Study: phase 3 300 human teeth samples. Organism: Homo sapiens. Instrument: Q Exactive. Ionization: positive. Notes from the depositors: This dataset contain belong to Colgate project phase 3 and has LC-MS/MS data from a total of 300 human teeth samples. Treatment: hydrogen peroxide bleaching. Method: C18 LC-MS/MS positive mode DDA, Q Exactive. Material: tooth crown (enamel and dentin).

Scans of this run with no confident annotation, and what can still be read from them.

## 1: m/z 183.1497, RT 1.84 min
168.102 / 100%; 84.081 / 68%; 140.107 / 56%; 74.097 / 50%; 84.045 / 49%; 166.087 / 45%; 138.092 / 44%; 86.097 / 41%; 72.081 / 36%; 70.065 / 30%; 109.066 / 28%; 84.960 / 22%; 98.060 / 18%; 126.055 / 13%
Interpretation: Ion formula probably C10H19N2O+. This scan alone may not settle the call. Confidence 0.85.
Peak assignments: 70.065 C4H8N+ | 72.081 C4H10N+ | 74.097 C4H12N+ | 84.045 C4H6NO+ loss of C6H13N | 84.081 C5H10N+ loss of C5H9NO | 86.097 C5H12N+ loss of C5H7NO | 98.060 C5H8NO+ loss of C5H11N | 109.066 C7H9O+ loss of C3H10N2 | 138.092 C8H12NO+ loss of C2H7N | 140.107 C8H14NO+ loss of C2H5N

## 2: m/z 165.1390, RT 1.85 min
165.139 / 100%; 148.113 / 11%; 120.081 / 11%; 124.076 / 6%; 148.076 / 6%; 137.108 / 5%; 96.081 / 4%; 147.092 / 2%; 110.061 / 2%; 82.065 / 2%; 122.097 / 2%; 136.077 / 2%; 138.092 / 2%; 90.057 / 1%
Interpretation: Ion formula probably C10H17N2+. Confidence 0.87.
Peak assignments: 82.065 C5H8N+ loss of C5H9N | 96.081 C6H10N+ loss of C4H7N | 120.081 C8H10N+ loss of C2H7N | 122.097 C8H12N+ loss of C2H5N | 137.108 C8H13N2+ loss of C2H4 | 148.113 C10H14N+ loss of NH3 | 165.139 precursor

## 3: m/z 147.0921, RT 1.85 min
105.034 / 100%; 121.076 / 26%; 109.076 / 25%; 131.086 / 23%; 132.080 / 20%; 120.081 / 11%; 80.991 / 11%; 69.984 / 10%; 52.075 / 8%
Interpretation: Ion formula C9H11N2+; adduct and structure open. This scan alone may not settle the call. Much of the strong signal is not assigned to this ion.
